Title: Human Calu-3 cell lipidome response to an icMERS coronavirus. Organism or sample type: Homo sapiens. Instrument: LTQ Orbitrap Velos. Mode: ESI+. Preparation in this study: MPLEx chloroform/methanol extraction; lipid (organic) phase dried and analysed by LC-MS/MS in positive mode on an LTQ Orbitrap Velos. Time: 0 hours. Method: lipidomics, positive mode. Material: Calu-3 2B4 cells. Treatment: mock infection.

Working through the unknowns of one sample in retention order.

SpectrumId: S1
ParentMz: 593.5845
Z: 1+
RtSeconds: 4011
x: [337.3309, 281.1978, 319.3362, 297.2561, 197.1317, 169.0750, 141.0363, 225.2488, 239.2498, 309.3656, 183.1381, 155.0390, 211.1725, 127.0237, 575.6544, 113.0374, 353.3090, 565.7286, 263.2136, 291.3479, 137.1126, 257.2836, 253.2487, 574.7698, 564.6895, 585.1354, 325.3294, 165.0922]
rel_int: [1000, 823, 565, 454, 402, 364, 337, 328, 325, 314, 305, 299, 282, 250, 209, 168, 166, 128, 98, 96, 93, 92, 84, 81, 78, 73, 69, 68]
Best ion formula, uncertain: C39H77O3+. This scan alone may not settle the call.

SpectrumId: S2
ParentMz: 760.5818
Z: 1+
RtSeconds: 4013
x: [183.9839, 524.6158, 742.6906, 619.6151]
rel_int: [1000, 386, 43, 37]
Best ion formula, uncertain: C42H83NO8P+. This scan alone may not settle the call. Much of the strong signal is not assigned to this ion.

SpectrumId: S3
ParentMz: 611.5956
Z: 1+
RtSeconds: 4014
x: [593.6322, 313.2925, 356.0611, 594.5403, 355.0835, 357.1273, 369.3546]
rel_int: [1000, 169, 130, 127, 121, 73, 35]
Best ion formula, uncertain: C39H79O4+. This scan alone may not settle the call. Much of the strong signal is not assigned to this ion.

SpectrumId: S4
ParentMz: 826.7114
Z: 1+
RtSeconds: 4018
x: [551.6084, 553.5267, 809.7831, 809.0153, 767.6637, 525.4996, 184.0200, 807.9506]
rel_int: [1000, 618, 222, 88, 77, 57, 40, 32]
The ion is C49H96NO8+. This scan alone may not settle the call.

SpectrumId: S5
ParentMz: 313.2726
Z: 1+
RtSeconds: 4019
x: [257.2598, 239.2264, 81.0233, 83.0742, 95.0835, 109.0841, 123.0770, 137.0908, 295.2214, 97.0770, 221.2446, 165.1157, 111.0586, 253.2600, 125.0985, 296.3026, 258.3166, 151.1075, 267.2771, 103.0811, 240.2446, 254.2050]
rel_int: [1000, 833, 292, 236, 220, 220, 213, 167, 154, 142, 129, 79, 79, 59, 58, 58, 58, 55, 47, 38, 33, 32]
The ion is C19H37O3+. This scan alone may not settle the call.

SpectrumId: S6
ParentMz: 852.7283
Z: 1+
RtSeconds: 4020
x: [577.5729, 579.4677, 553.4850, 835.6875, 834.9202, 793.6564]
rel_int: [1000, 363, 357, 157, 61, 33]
Best ion formula, uncertain: C51H98NO8+. This scan alone may not settle the call.

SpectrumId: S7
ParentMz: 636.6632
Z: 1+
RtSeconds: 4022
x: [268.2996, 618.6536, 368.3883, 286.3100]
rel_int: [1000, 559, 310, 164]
[M+H]+ of C42H85NO2; a weak lead is N-[(2S,3R)-3-hydroxyoctadecan-2-yl]tetracosanamide, CCCCCCCCCCCCCCCCCCCCCCCC(=O)NC(C)C(O)CCCCCCCCCCCCCCC or something close to it. Estimated probability 0.53.
Annotated peaks: 268.2996 C18H38N+; 286.3100 C18H40NO+; 368.3883 C24H50NO+; 618.6536 C42H84NO+ (loss of H2O)
Structure candidates for C42H85NO2 [M+H]+, most likely first: 0.53 N-[(2S,3R)-3-hydroxyoctadecan-2-yl]tetracosanamide, CCCCCCCCCCCCCCCCCCCCCCCC(=O)NC(C)C(O)CCCCCCCCCCCCCCC; 0.05 N-(1-hydroxyoctadecan-2-yl)tetracosanamide, CCCCCCCCCCCCCCCCCCCCCCCC(=O)NC(CO)CCCCCCCCCCCCCCCC; 0.42 something else

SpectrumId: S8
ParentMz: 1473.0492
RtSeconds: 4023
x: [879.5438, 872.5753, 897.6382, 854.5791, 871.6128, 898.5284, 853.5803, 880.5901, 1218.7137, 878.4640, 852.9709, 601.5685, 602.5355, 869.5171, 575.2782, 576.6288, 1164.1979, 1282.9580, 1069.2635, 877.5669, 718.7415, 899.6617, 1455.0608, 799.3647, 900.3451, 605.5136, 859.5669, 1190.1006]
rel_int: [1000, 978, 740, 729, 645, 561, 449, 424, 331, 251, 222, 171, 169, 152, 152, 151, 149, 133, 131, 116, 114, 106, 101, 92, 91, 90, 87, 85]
Best ion formula, uncertain: C81H152NO17P2+. Much of the strong signal is not assigned to this ion.

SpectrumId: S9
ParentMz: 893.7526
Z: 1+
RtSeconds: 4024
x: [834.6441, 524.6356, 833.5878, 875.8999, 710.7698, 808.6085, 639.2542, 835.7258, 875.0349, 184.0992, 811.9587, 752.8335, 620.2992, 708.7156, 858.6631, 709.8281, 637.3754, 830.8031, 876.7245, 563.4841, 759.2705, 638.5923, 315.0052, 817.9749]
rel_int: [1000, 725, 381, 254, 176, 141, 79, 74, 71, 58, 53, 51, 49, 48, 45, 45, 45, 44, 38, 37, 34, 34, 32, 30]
Best ion formula, uncertain: C53H101N2O8+. Another ion of the same compound would help confirm this.

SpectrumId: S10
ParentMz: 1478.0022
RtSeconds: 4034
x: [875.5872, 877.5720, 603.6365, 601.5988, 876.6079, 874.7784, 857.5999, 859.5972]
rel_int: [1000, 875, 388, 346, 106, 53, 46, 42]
Best ion formula, uncertain: C81H148NaO17P2+. This scan alone may not settle the call. Much of the strong signal is not assigned to this ion.

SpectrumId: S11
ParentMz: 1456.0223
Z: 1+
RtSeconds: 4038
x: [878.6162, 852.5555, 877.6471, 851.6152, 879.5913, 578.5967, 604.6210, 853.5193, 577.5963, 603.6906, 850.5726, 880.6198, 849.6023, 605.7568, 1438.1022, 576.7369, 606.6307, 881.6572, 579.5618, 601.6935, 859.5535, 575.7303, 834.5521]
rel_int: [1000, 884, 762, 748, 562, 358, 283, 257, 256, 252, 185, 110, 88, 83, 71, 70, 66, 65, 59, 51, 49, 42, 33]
Best ion formula, uncertain: C81H149O17P2+. Another ion of the same compound would help confirm this. Much of the strong signal is not assigned to this ion.

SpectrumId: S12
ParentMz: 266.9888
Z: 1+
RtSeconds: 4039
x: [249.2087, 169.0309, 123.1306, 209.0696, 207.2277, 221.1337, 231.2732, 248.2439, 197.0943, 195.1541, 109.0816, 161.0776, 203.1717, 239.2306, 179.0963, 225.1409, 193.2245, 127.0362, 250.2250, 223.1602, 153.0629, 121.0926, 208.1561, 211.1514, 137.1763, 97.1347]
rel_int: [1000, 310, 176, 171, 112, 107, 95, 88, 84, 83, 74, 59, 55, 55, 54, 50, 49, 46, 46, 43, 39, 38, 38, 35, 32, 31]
Reads as inorganic or metal-containing ion. This scan alone may not settle the call. Estimated probability 0.78.

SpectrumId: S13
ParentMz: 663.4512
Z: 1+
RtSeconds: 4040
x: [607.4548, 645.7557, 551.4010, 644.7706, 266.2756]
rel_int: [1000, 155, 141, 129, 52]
The ion is C42H64O4P+. This scan alone may not settle the call. Much of the strong signal is not assigned to this ion.

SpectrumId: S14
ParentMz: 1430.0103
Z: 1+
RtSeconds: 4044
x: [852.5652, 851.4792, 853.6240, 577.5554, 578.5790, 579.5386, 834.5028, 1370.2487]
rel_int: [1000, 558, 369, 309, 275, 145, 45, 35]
Best ion formula, uncertain: C79H147O17P2+. Another ion of the same compound would help confirm this. Much of the strong signal is not assigned to this ion.

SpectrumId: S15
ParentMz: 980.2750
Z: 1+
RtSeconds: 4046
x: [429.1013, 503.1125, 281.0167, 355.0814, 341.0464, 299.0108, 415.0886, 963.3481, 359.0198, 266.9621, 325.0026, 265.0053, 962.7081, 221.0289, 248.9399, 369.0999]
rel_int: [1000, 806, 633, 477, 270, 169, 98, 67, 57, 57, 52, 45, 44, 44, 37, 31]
Reads as siloxane background ion. This scan alone may not settle the call. Estimated probability 0.93.
